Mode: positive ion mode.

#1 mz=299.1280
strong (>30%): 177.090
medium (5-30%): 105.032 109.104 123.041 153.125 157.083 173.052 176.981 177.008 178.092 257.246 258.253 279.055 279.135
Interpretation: Ion C18H19O4+, likely [M+H]+ of C18H18O4; structure open. This scan alone may not settle the call. Elutes at 0.9 min.
Candidates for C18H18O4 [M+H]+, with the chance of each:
- 14% 4-benzoyloxybutyl benzoate, O=C(OCCCCOC(=O)c1ccccc1)c1ccccc1
- 7% 3-benzoyloxybutyl benzoate, CC(CCOC(=O)c1ccccc1)OC(=O)c1ccccc1
- 4% 3-benzoyloxybutan-2-yl benzoate, CC(OC(=O)c1ccccc1)C(C)OC(=O)c1ccccc1
- 4% 2-benzoyloxybutyl benzoate, CCC(COC(=O)c1ccccc1)OC(=O)c1ccccc1
- 71% not listed
Assigned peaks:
- 177.090 = C11H13O2+ (C7H6O2 lost)
- 157.083 = C8H13O3+ (C10H6O lost)
- 123.041 = C7H7O2+ (C11H12O2 lost)
- 105.032 = C7H5O+ (C11H14O3 lost)

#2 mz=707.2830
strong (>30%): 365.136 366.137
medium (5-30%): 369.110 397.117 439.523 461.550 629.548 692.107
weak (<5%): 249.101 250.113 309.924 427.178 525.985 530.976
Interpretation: [2M+Na]+ of C20H22O5; best candidate, uncertain: Di(propylene glycol) dibenzoate, CC(COCC(C)OC(=O)c1ccccc1)OC(=O)c1ccccc1. This ion alone may not settle the call. Elutes at 1.3 min.
Assigned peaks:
- 397.117 = C27H18NaO2+

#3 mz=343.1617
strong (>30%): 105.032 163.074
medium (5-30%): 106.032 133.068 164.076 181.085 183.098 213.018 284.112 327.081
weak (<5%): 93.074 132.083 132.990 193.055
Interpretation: Tentative composition C19H23N2O4+. This scan alone may not settle the call. Elutes at 1.6 min.
Assigned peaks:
- 181.085 = C10H13O3+ (C9H10N2O lost)
- 163.074 = C10H11O2+ (C9H12N2O2 lost)
- 105.032 = C7H5O+

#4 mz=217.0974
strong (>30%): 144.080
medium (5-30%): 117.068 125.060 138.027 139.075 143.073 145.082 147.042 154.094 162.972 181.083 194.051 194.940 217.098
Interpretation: Tentative composition C12H13N2O2+. Elutes at 1.8 min.
Assigned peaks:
- 147.042 = C9H7O2+ (C3H6N2 lost)
- 144.080 = C10H10N+ (C2H3NO2 lost)
- 139.075 = C8H11O2+ (C4H2N2 lost)
- 125.060 = C7H9O2+ (C5H4N2 lost)
- 117.068 = C9H9+ (C3H4N2O2 lost)

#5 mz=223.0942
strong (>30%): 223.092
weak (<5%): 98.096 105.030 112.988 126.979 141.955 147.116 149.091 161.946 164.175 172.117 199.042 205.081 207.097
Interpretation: Tentative composition C10H16NaO4+. This ion alone may not settle the call. Elutes at 1.9 min.

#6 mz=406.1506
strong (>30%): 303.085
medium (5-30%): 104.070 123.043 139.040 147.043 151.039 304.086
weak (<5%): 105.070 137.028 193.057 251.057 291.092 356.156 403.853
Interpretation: Tentative composition C20H24NO8+. This scan alone may not settle the call. Elutes at 2.0 min.
Candidates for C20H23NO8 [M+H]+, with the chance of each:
- 14% O=C(O)CCCNCc1c(O)cc(O)c2c1OC(c1ccc(O)c(O)c1)C(O)C2 (in silico)
- 86% not listed
Assigned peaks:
- 303.085 = C16H15O6+ (C4H9NO2 lost)
- 151.039 = C8H7O3+
- 147.043 = C9H7O2+
- 123.043 = C7H7O2+
- 104.070 = C4H10NO2+

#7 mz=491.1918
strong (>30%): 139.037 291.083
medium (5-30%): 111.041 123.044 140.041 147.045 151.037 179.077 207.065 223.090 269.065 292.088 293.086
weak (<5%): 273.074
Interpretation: Tentative composition C25H31O10+. Elutes at 2.0 min.
Assigned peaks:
- 291.083 = C15H15O6+
- 273.074 = C15H13O5+
- 269.065 = C12H13O7+
- 207.065 = C11H11O4+
- 151.037 = C8H7O3+
- 139.037 = C7H7O3+
- 123.044 = C7H7O2+

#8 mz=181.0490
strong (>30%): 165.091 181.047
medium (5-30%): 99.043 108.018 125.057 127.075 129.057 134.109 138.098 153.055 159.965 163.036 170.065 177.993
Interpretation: Tentative composition C9H9O4+. The call may need more than this one scan. Elutes at 2.0 min.

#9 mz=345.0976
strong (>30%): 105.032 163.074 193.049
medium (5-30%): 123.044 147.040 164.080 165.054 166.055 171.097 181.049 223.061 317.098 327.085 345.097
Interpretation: Tentative composition C18H17O7+. Elutes at 2.1 min.
Assigned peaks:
- 345.097 = C18H17O7+ (precursor)
- 327.085 = C18H15O6+ (H2O lost)
- 317.098 = C17H17O6+ (CO lost)
- 193.049 = C10H9O4+ (C8H8O3 lost)
- 181.049 = C9H9O4+ (C9H8O3 lost)
- 165.054 = C9H9O3+ (C9H8O4 lost)
- 163.074 = C10H11O2+ (C8H6O5 lost)
- 123.044 = C7H7O2+
- 105.032 = C7H5O+

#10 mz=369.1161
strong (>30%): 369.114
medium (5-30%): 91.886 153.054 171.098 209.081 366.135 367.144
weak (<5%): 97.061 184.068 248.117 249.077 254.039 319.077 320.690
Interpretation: Tentative composition C15H22NaO9+. This ion alone may not settle the call. Elutes at 2.2 min.

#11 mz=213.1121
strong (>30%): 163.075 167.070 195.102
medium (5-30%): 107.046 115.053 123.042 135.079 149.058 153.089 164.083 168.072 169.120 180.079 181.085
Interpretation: Tentative composition C11H17O4+. Elutes at 2.2 min.
Candidates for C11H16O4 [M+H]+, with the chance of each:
- 29% 4-(3-hydroxypropyl)-2,6-dimethoxyphenol, COc1cc(CCCO)cc(OC)c1O
- 5% Xylapyrone C, COc1cc(CCCCCO)oc(=O)c1
- 4% 4-(1-hydroxypropan-2-yl)-2,5-dimethoxyphenol, COc1cc(C(C)CO)c(OC)cc1O
- 62% not listed
Assigned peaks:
- 195.102 = C11H15O3+ (H2O lost)
- 181.085 = C10H13O3+ (CH4O lost)
- 169.120 = C10H17O2+ (CO2 lost)
- 167.070 = C9H11O3+ (C2H6O lost)
- 163.075 = C10H11O2+ (CH6O2 lost)
- 153.089 = C9H13O2+ (C2H4O2 lost)
- 149.058 = C9H9O2+ (C2H8O2 lost)
- 135.079 = C9H11O+ (C2H6O3 lost)
- 123.042 = C7H7O2+ (C4H10O2 lost)
- 115.053 = C9H7+ (C2H10O4 lost)

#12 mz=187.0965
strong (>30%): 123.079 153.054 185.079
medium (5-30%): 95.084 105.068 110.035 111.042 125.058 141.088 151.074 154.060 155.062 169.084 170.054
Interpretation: Tentative composition C9H15O4+. This scan alone may not settle the call. Elutes at 2.2 min.
Assigned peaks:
- 169.084 = C9H13O3+ (H2O lost)
- 153.054 = C8H9O3+ (CH6O lost)
- 151.074 = C9H11O2+ (2 H2O lost)
- 141.088 = C8H13O2+ (CH2O2 lost)
- 125.058 = C7H9O2+ (C2H6O2 lost)
- 123.079 = C8H11O+ (CH2O2 + H2O lost)
- 111.042 = C6H7O2+ (C3H8O2 lost)
- 105.068 = C8H9+ (CH6O4 lost)
- 95.084 = C7H11+ (C2H4O4 lost)

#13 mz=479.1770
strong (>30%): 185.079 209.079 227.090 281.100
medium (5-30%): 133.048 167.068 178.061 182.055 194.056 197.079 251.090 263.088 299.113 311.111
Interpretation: [M+H]+ of C20H30O13; probably Kelampayoside A, COc1cc(OC2OC(COC3OCC(O)(CO)C3O)C(O)C(O)C2O)cc(OC)c1OC or a near isomer. Class: Organooxygen compounds. Elutes at 2.2 min.
Candidates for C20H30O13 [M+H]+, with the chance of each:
- 24% Kelampayoside A, COc1cc(OC2OC(COC3OCC(O)(CO)C3O)C(O)C(O)C2O)cc(OC)c1OC
- 3% COc1cc(OC2OC(COC3OCC(O)C(O)C3O)C(O)C(O)C2O)cc(OC)c1OC
- 73% not listed
Assigned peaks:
- 311.111 = C15H19O7+ (C5H12O6 lost)
- 299.113 = C14H19O7+ (C6H12O6 lost)
- 281.100 = C14H17O6+ (C6H14O7 lost)
- 263.088 = C14H15O5+
- 251.090 = C13H15O5+
- 227.090 = C11H15O5+
- 209.079 = C11H13O4+
- 197.079 = C10H13O4+
- 185.079 = C9H13O4+
- 167.068 = C9H11O3+
- 133.048 = C5H9O4+

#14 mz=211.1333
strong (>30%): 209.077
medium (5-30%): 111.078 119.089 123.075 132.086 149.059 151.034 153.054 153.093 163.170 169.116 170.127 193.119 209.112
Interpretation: Tentative composition C12H19O3+. This scan alone may not settle the call. Much of the strong signal is not assigned to this ion. Elutes at 2.4 min.

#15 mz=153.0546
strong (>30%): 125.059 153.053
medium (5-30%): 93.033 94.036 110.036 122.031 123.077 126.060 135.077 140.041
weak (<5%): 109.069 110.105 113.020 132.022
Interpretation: Ion C8H9O3+, likely [M+H]+ of C8H8O3; structure open. Elutes at 2.4 min.
Assigned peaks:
- 153.053 = C8H9O3+ (precursor)
- 125.059 = C7H9O2+ (CO lost)
- 93.033 = C6H5O+ (C2H4O2 lost)

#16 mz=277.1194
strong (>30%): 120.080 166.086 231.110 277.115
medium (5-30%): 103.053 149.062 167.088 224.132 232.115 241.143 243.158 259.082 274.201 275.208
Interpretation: Tentative composition C14H17N2O4+. Elutes at 2.5 min.
Assigned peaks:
- 277.115 = C14H17N2O4+ (precursor)
- 231.110 = C13H15N2O2+ (CH2O2 lost)
- 166.086 = C9H12NO2+ (C5H5NO2 lost)
- 120.080 = C8H10N+ (C6H7NO4 lost)
- 103.053 = C8H7+ (C6H10N2O4 lost)

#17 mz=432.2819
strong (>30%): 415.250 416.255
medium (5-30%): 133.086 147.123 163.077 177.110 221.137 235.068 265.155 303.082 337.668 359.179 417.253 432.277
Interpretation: [M+NH4]+ of C18H38O10; best candidate, uncertain: Nonaethylene glycol, OCCOCCOCCOCCOCCOCCOCCOCCOCCO. This scan alone may not settle the call. Elutes at 2.5 min.
Candidates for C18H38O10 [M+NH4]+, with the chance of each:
- 59% Nonaethylene glycol, OCCOCCOCCOCCOCCOCCOCCOCCOCCO
- 41% not listed
Assigned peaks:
- 432.277 = C18H42NO10+ (precursor)
- 415.250 = C18H39O10+ (NH3 lost)
- 221.137 = C10H21O5+
- 177.110 = C8H17O4+
- 133.086 = C6H13O3+

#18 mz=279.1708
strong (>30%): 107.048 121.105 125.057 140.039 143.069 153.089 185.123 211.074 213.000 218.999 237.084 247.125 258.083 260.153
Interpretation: Tentative composition C15H23N2O3+. This scan alone may not settle the call. Much of the strong signal is not assigned to this ion. Elutes at 2.6 min.

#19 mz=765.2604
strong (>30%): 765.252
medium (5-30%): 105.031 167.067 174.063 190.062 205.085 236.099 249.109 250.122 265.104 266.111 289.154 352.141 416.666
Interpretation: Tentatively Eleutheroside E, COc1cc(C2OCC3C(c4cc(OC)c(OC5OC(CO)C(O)C(O)C5O)c(OC)c4)OCC23)cc(OC)c1OC1OC(CO)C(O)C(O)C1O or a related isomer (C34H46O18, [M+Na]+). This ion alone may not settle the call. Elutes at 2.6 min.
Assigned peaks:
- 765.252 = C34H46NaO18+ (precursor)
- 205.085 = C12H13O3+

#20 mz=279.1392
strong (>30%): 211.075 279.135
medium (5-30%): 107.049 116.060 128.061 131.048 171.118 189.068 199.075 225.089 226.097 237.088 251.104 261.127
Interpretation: Ion C19H19O2+, likely [M+H]+ of C19H18O2; structure open. This scan alone may not settle the call. Elutes at 2.7 min.
Assigned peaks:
- 279.135 = C19H19O2+ (precursor)
- 261.127 = C19H17O+ (H2O lost)
- 251.104 = C17H15O2+ (C2H4 lost)
- 237.088 = C16H13O2+ (C3H6 lost)
- 225.089 = C15H13O2+ (C4H6 lost)
- 211.075 = C14H11O2+ (C5H8 lost)
- 199.075 = C13H11O2+ (C6H8 lost)
- 189.068 = C15H9+ (C4H10O2 lost)
- 131.048 = C9H7O+ (C10H12O lost)
- 107.049 = C7H7O+ (C12H12O lost)

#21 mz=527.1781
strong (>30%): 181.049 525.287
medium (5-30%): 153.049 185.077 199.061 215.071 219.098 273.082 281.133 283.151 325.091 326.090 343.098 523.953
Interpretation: Ion C24H31O13+, likely [M+H]+ of C24H30O13; structure open. This scan alone may not settle the call. Elutes at 2.7 min.
Candidates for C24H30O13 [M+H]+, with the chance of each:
- 15% COc1cc(C(=O)OCC2OC(Oc3cc(OC)c(OC)c(OC)c3)C(O)C(O)C2O)cc(OC)c1O
- 3% COc1cc(OC)c(OC2OC(COC(=O)c3cc(OC)c(O)c(OC)c3)C(O)C(O)C2O)c(OC)c1 (in silico)
- 82% not listed
Assigned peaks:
- 343.098 = C15H19O9+ (C9H12O4 lost)
- 325.091 = C15H17O8+
- 283.151 = C15H23O5+
- 281.133 = C22H17+
- 273.082 = C8H17O10+
- 219.098 = C13H15O3+
- 185.077 = C9H13O4+
- 181.049 = C9H9O4+

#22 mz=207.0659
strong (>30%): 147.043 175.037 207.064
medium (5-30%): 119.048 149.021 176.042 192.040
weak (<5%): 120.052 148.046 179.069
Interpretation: Likely Sinapic acid, COc1cc(C=CC(=O)O)cc(OC)c1O (C11H12O5, [M+H-H2O]+). Elutes at 2.7 min.
Candidates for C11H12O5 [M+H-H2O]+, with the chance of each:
- 82% Sinapic acid, COc1cc(C=CC(=O)O)cc(OC)c1O
- 18% not listed
Assigned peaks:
- 207.064 = C11H11O4+ (precursor)
- 175.037 = C10H7O3+ (CH4O lost)
- 149.021 = C8H5O3+ (C3H6O lost)
- 147.043 = C9H7O2+ coumaroyl acylium
- 119.048 = C8H7O+ (C3H4O3 lost)

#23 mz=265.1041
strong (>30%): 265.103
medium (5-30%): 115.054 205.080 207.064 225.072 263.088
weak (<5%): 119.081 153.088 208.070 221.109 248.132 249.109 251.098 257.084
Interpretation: Tentative composition C14H17O5+. This scan alone may not settle the call. Elutes at 2.7 min.

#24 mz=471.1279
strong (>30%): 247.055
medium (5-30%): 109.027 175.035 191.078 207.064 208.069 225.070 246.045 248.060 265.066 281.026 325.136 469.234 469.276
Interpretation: Likely Sinapic acid, COc1cc(C=CC(=O)O)cc(OC)c1O (C11H12O5, [2M+Na]+). This ion alone may not settle the call. Elutes at 2.8 min.
Assigned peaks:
- 325.136 = C18H22NaO4+ (C4H2O6 lost)
- 207.064 = C11H11O4+
- 175.035 = C8H8NaO3+
- 109.027 = C6H5O2+

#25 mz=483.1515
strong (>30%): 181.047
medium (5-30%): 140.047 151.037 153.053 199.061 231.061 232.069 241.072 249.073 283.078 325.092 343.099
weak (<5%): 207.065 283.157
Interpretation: Tentatively 4-Hydroxy-2-methoxyphenol 1-O-(6-O-syringoyl)glucoside, COc1cc(O)ccc1OC1OC(COC(=O)c2cc(OC)c(O)c(OC)c2)C(O)C(O)C1O or a related isomer (C22H26O12, [M+H]+). Class: Tannins. Elutes at 2.8 min.
Candidates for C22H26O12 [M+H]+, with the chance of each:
- 19% 4-Hydroxy-2-methoxyphenol 1-O-(6-O-syringoyl)glucoside, COc1cc(O)ccc1OC1OC(COC(=O)c2cc(OC)c(O)c(OC)c2)C(O)C(O)C1O
- 11% COc1cc(OC2OC(COC(=O)c3cc(OC)c(O)c(OC)c3)C(O)C(O)C2O)ccc1O
- 70% not listed
Assigned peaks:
- 343.099 = C15H19O9+ (C7H8O3 lost)
- 325.092 = C15H17O8+ (C7H10O4 lost)
- 283.078 = C13H15O7+
- 249.073 = C13H13O5+
- 241.072 = C11H13O6+
- 231.061 = C13H11O4+
- 207.065 = C11H11O4+
- 181.047 = C9H9O4+
- 153.053 = C8H9O3+
- 151.037 = C8H7O3+

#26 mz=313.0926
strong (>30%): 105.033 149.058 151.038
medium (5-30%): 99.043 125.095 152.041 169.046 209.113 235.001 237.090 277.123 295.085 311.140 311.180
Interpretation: Tentative composition C14H17O8+. Elutes at 2.8 min.
Assigned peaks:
- 151.038 = C8H7O3+ (C6H10O5 lost)
- 149.058 = C9H9O2+ (C5H8O6 lost)
- 125.095 = C8H13O+ (C6H4O7 lost)
- 105.033 = C7H5O+
- 99.043 = C5H7O2+

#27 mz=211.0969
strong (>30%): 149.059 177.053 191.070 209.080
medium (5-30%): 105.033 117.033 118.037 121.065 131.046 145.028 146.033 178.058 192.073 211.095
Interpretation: Tentative composition C11H15O4+. Elutes at 3.0 min.

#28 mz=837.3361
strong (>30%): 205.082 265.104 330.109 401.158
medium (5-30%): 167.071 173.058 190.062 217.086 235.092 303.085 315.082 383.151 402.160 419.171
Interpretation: Tentative composition C44H53O16+. Elutes at 3.0 min.
Assigned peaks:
- 383.151 = C15H27O11+
- 315.082 = C17H15O6+
- 303.085 = C16H15O6+
- 265.104 = C14H17O5+
- 235.092 = C13H15O4+
- 217.086 = C13H13O3+
- 205.082 = C12H13O3+
- 173.058 = C11H9O2+
- 167.071 = C9H11O3+

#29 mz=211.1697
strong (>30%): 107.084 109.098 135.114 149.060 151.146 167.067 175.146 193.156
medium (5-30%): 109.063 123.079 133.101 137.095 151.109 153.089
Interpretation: Ion C13H23O2+, likely [M+H]+ of C13H22O2; structure open. This scan alone may not settle the call. Elutes at 3.1 min.
Assigned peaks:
- 193.156 = C13H21O+ (H2O lost)
- 175.146 = C13H19+ (2 H2O lost)
- 153.089 = C9H13O2+ (C4H10 lost)
- 151.146 = C11H19+ (C2H4O2 lost)
- 151.109 = C10H15O+ (C3H8O lost)
- 137.095 = C9H13O+ (C4H10O lost)
- 135.114 = C10H15+ (C3H8O2 lost)
- 133.101 = C10H13+ (C3H10O2 lost)
- 123.079 = C8H11O+ (C5H12O lost)
- 109.063 = C7H9O+ (C6H14O lost)
- 107.084 = C8H11+ (C5H12O2 lost)

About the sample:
Species: Homo sapiens
Acquired on: maXis
Preparation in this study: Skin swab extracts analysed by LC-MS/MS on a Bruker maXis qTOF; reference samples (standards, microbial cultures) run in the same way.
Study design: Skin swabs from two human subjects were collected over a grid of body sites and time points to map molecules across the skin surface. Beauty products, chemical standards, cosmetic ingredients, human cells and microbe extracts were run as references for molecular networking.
Run details: material: skin swab
Title: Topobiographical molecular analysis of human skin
